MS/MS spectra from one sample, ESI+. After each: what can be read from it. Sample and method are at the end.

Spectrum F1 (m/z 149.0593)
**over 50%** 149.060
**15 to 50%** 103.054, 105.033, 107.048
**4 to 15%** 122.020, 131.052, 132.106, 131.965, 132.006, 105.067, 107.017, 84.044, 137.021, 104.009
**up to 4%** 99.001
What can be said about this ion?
C9H9O2+; most likely C9H8O2 as [M+H]+. No structure assigned. It comes off at 32 s.

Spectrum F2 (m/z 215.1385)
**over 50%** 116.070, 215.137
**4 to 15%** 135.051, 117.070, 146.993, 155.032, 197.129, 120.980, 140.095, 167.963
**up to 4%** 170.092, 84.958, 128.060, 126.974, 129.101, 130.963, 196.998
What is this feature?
Candidate ion formulas, none certain: C10H19N2O3+ (score 0.83, explains 46%). Top candidate: [M+H]+ of C10H18N2O3. If C10H19N2O3+: fragments: 197.129 C10H17N2O2+, 117.070 C9H9+, 116.070 C5H10NO2+. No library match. It comes off at 32 s.

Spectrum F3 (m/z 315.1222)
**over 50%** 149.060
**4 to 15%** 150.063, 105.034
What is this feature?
Likely Diethylene glycol dibenzoate, O=C(OCCOCCOC(=O)c1ccccc1)c1ccccc1 (C18H18O5, [M+H]+). Confidence 0.84. It comes off at 35 s.
Peaks:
- 105.034 = C7H5O+ benzoyl
- 149.060 = C9H9O2+
Chance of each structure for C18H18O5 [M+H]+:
- Diethylene glycol dibenzoate, O=C(OCCOCCOC(=O)c1ccccc1)c1ccccc1: 0.84
- other: 0.16

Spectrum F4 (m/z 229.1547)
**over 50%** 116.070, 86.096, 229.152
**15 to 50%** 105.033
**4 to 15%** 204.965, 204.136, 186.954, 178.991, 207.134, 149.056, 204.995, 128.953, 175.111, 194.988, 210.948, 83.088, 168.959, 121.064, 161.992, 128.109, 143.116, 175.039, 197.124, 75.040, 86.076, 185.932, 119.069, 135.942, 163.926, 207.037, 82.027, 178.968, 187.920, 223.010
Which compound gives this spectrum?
By mass alone: 116.070 C5H10NO2+, 86.096 C5H12N+. Possible markers: 86.096 (leucine or isoleucine immonium). Candidate ion formulas, none certain: C11H21N2O3+ (score 0.25, explains 36%). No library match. It comes off at 43 s.

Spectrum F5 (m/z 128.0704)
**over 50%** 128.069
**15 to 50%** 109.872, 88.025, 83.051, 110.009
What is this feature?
Ion formula probably C6H10NO2+. It comes off at 45 s.

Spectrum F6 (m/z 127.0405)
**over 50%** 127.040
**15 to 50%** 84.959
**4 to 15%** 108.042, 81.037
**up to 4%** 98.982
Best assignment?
Ion formula probably C6H7O3+. It comes off at 45 s.

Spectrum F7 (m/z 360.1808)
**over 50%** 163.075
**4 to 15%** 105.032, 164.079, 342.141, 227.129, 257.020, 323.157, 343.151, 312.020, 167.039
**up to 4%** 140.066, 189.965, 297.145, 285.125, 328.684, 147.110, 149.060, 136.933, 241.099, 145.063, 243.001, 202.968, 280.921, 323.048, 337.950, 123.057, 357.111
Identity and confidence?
Ion formula probably C20H26NO5+. A better scan would help confirm this. Confidence 0.89. It comes off at 46 s.
Peaks:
- 163.075 = C10H11O2+
- 227.129 = C12H19O4+

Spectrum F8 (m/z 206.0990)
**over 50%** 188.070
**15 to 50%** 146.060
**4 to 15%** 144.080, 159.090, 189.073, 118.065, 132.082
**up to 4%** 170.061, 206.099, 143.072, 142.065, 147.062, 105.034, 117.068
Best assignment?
By mass alone: 144.080 C10H10N+, 132.082 C9H10N+, 118.065 C8H8N+. No formula scored well. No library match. It comes off at 54 s.

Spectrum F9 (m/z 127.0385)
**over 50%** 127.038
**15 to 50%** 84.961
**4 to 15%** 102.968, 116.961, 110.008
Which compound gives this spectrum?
Ion formula probably C6H7O3+. A better scan would help confirm this. It comes off at 67 s.

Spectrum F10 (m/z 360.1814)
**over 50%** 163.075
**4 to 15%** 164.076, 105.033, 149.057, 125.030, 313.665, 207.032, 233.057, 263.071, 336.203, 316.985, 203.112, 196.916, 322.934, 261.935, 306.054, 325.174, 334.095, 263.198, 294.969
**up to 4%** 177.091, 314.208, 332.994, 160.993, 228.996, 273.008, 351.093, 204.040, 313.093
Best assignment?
Ion formula probably C20H26NO5+. Confidence 0.80. It comes off at 84 s.
Peaks:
- 105.033 = C7H5O+
- 163.075 = C10H11O2+

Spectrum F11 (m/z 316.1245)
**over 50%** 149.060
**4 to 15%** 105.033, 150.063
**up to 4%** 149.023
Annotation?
No formula scored well. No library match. It comes off at 86 s.

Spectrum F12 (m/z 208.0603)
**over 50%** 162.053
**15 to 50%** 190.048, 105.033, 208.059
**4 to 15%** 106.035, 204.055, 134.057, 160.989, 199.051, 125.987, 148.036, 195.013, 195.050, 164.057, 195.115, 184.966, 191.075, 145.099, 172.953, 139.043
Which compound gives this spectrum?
Composition C10H10NO4+; not identified further. It comes off at 92 s.

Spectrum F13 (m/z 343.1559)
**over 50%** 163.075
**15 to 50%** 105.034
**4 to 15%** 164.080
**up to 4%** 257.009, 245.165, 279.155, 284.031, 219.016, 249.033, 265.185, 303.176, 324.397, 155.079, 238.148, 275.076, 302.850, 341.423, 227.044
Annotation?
Likely Di(propylene glycol) dibenzoate, CC(COCC(C)OC(=O)c1ccccc1)OC(=O)c1ccccc1 or a close isomer (C20H22O5, [M+H]+). Class: Benzene and substituted derivatives. A better scan would help confirm this. Confidence 0.78. It comes off at 94 s.
Peaks:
- 105.034 = C7H5O+
- 163.075 = C10H11O2+
Chance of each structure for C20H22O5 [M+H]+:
- Di(propylene glycol) dibenzoate, CC(COCC(C)OC(=O)c1ccccc1)OC(=O)c1ccccc1: 0.35
- 2-(2-benzoyloxypropoxy)propyl benzoate, CC(COC(=O)c1ccccc1)OCC(C)OC(=O)c1ccccc1: 0.08
- 3-(3-benzoyloxypropoxy)propyl benzoate, O=C(OCCCOCCCOC(=O)c1ccccc1)c1ccccc1: 0.07
- 2-(1-benzoyloxypropan-2-yloxy)propyl benzoate, CC(COC(=O)c1ccccc1)OC(C)COC(=O)c1ccccc1: 0.06
- other: 0.44

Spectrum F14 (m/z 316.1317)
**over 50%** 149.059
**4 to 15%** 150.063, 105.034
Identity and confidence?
Candidate ion formulas, none certain: C16H18N3O4+ (score 0.14, explains 100%). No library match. It comes off at 99 s.

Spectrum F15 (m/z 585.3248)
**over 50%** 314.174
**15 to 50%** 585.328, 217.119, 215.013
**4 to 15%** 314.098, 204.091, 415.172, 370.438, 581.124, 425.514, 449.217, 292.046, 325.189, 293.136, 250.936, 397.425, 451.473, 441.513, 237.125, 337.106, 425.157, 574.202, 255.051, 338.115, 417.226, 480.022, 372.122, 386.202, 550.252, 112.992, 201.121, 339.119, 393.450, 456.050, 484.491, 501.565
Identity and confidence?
C26H45N6O9+; most likely C26H44N6O9 as [M+H]+. No structure assigned. Class: Polypeptides. A better scan would help confirm this. Confidence 0.91. It comes off at 112 s.
Peaks:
- 237.125 = C12H17N2O3+
- 314.174 = C19H24NO3+
- 337.106 = C15H17N2O7+
- 339.119 = C15H19N2O7+
- 386.202 = C16H28N5O6+
- 415.172 = C18H27N2O9+
- 425.157 = C19H25N2O9+
- 585.328 = precursor
Chance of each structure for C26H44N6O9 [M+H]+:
- CC(N)C(=O)NC(C(=O)NC(C(=O)N1CCCC1C(=O)N1CCCC1C(=O)NC(C(=O)O)C(C)O)C(C)O)C(C)C (in silico): 0.14
- other: 0.86

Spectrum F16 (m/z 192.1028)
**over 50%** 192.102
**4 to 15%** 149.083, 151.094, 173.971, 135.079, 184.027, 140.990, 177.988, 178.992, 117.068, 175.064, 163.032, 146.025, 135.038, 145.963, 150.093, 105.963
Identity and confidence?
Composition C11H14NO2+; not identified further. A better scan would help confirm this. It comes off at 122 s.

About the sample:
Organism or sample type: Homo sapiens
MS platform: impact
Extract: ethanol-water (9:1)
Material: feces
Clinical group: healthy
Method: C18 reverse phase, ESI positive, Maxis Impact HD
Time: day 2
Title: Malawi Legume Study
